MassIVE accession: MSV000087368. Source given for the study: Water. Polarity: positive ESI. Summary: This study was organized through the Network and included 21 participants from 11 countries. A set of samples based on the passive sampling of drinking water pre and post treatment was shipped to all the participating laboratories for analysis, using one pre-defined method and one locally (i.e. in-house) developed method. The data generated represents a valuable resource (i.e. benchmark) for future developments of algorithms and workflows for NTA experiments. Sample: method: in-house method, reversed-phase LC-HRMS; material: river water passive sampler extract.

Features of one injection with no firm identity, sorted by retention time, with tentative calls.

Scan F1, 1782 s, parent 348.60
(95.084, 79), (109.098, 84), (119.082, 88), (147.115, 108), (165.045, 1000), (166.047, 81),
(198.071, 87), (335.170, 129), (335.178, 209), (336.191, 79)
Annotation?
Small ions: 119.082 C4H11N2O2+.

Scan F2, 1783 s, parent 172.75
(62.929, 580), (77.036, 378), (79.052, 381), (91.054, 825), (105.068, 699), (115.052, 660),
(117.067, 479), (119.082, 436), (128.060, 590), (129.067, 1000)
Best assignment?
No annotation.

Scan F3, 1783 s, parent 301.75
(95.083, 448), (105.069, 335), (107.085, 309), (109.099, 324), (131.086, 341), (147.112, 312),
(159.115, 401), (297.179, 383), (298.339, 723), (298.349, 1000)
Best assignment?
Unassigned.

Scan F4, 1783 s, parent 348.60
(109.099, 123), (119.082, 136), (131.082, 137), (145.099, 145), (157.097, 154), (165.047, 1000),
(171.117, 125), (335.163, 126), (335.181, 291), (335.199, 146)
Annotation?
No confident match or formula.

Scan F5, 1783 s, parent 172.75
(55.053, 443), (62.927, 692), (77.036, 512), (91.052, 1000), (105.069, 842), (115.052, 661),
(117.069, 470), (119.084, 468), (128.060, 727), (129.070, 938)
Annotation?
No confident match or formula.

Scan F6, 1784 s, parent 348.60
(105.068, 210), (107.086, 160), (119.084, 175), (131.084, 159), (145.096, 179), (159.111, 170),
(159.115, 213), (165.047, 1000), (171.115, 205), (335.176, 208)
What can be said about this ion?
No annotation.

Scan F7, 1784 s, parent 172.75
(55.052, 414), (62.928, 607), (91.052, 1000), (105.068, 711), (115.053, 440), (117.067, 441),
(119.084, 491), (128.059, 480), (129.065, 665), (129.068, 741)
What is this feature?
No confident match or formula.

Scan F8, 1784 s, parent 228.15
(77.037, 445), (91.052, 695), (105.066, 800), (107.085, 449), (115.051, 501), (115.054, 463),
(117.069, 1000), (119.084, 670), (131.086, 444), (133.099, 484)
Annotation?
Small ions: 115.054 C9H7+.

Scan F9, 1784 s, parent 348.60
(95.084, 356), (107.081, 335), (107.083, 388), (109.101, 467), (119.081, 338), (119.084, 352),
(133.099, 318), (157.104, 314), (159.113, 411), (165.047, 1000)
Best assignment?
Unassigned.

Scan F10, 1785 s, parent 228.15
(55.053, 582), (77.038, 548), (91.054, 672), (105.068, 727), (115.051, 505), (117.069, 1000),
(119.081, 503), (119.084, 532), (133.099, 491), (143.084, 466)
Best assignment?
Small ions: 77.038 C6H5+.

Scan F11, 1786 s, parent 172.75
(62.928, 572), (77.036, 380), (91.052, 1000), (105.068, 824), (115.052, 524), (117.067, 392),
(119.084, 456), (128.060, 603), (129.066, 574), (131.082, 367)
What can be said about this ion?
Unknown.

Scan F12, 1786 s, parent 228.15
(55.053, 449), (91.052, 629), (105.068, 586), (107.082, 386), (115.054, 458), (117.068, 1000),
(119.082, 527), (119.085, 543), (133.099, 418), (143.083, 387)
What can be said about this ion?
Small ions: 119.085 C9H11+, 115.054 C9H7+, 107.082 C3H11N2O2+.

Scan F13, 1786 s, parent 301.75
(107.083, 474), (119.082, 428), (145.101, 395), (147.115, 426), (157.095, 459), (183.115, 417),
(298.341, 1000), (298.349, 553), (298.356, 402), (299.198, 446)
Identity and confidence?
Unknown.

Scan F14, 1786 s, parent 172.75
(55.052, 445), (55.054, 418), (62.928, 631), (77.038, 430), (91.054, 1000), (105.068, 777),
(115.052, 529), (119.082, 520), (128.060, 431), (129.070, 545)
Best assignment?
Unassigned.

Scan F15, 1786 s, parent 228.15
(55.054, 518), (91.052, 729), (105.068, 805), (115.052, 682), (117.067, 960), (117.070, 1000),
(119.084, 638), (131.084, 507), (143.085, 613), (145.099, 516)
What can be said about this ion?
Small ions: 117.070 C9H9+, 55.054 C4H7+.

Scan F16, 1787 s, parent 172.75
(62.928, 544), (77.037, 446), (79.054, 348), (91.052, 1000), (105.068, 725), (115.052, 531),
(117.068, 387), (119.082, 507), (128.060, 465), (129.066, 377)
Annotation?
No confident match or formula.

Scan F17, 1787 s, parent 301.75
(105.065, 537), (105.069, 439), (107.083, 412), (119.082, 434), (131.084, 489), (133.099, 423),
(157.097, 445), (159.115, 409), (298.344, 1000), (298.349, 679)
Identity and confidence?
Unassigned.

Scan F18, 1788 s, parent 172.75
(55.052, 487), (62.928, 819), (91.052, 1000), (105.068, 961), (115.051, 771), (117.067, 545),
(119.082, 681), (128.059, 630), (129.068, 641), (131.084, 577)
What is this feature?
No annotation.

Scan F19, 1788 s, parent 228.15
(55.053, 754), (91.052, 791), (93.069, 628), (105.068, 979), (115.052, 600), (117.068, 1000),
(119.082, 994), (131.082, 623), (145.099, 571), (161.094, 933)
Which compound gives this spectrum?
Unknown.

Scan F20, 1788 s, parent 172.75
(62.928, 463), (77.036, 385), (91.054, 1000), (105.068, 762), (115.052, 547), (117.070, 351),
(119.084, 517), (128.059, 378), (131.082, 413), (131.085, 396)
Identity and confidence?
Unknown.

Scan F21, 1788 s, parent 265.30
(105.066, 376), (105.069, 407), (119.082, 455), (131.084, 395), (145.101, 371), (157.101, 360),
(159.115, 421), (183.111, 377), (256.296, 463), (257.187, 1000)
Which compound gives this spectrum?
Unassigned.

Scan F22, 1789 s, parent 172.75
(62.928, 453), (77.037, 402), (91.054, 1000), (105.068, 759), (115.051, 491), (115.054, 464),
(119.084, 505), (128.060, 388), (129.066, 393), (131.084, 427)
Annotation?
No confident match or formula.

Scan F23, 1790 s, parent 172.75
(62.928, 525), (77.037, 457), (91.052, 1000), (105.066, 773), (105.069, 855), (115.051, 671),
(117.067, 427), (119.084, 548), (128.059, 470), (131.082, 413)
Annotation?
Unassigned.

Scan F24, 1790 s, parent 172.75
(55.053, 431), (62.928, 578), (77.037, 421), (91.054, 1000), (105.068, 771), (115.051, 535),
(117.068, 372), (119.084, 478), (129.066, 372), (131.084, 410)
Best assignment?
No confident match or formula.

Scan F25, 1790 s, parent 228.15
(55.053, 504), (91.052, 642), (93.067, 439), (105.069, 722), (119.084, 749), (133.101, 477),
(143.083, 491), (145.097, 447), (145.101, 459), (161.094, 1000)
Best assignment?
Unassigned.

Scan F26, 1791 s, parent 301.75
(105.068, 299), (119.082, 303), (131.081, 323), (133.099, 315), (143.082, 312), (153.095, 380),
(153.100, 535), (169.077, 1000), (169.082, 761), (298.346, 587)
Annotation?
No annotation.

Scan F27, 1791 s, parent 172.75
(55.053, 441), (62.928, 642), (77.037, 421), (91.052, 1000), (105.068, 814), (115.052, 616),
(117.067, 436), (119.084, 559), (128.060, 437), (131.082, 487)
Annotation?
Unassigned.

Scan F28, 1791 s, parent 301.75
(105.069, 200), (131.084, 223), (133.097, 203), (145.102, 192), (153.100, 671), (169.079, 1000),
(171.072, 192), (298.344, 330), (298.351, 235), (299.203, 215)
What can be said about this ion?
No annotation.

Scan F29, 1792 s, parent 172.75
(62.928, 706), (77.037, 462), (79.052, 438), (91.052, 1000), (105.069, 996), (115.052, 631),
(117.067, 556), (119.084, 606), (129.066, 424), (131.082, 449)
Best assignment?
Unknown.

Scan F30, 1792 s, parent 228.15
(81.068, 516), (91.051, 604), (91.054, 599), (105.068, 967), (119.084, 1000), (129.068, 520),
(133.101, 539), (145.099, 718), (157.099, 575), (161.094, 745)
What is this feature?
Unknown.

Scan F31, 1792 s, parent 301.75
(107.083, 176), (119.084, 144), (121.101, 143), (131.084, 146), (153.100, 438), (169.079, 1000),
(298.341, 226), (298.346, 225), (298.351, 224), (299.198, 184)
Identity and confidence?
No annotation.

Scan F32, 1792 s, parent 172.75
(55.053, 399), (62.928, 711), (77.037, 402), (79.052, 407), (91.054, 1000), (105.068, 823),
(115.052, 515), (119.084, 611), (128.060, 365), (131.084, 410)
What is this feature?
Unknown.

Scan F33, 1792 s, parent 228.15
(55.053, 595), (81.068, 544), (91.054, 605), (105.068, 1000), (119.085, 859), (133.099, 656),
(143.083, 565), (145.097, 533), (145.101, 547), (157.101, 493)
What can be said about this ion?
Not annotated.

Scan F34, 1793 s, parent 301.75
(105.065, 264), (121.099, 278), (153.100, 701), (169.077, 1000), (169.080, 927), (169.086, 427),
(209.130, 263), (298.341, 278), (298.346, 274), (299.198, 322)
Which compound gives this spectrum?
Unassigned.
